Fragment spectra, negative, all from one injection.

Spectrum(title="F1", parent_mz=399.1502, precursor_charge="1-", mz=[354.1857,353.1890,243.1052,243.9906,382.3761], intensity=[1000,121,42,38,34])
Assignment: Best ion formula, uncertain: C15H27O12-. This scan alone may not settle the call. Some main peaks are unassigned, so the spectrum may be mixed. Retention time: 1701 s. CE 35.

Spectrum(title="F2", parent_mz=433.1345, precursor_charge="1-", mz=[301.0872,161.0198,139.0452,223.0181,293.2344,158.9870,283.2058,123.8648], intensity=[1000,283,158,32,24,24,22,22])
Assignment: Best ion formula, uncertain: C18H25O12-. This scan alone may not settle the call. Some main peaks are unassigned, so the spectrum may be mixed. Retention time: 1703 s. CE 35.

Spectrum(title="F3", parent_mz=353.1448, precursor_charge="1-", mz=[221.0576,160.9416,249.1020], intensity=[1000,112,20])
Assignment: Best ion formula, uncertain: C14H25O10-. Another ion of the same compound would help confirm this. Some main peaks are unassigned, so the spectrum may be mixed. Retention time: 1700 s. CE 35.

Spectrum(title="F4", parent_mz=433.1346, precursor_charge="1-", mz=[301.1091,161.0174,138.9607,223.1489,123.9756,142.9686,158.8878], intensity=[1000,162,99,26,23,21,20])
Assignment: Best ion formula, uncertain: C18H25O12-. This scan alone may not settle the call. Retention time: 1705 s. CE 35.
Peak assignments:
  301.1091 = C17H17O5-

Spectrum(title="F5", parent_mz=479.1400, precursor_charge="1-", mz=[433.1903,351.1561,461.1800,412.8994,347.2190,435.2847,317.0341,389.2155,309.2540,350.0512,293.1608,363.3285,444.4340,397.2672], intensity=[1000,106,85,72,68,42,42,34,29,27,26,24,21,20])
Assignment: Best ion formula, uncertain: C19H27O14-. Another ion of the same compound would help confirm this. Some main peaks are unassigned, so the spectrum may be mixed. Retention time: 1700 s. CE 35.

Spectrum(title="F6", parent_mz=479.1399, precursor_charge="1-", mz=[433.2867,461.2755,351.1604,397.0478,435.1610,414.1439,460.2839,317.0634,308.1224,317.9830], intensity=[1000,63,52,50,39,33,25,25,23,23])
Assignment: Best ion formula, uncertain: C19H27O14-. Another ion of the same compound would help confirm this. Some main peaks are unassigned, so the spectrum may be mixed. Retention time: 1702 s. CE 35.

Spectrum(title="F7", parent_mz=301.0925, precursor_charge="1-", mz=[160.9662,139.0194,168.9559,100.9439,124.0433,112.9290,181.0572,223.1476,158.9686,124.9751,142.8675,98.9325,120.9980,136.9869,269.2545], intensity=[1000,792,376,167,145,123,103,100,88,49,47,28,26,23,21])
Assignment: Best ion formula, uncertain: C13H17O8-. Another ion of the same compound would help confirm this. Some main peaks are unassigned, so the spectrum may be mixed. Retention time: 1698 s. CE 35.

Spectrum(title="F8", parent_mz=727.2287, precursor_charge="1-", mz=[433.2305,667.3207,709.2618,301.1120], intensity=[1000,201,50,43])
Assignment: Ranked ion formulas (unconfirmed): C23H44N4O20P-, score 0.42. Retention time: 1707 s. CE 35.

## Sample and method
Listed for the study as a whole: Petroselinum crispum, blank sample
Acquired on: LTQ-FT (Thermo Fisher Scientific)
Sample: cultivar: Paramount; treatment: cultivation shelf grown, 34S labeled; tissue: root; organism: Petroselinum crispum
Study: LC-MS analysis of parsley
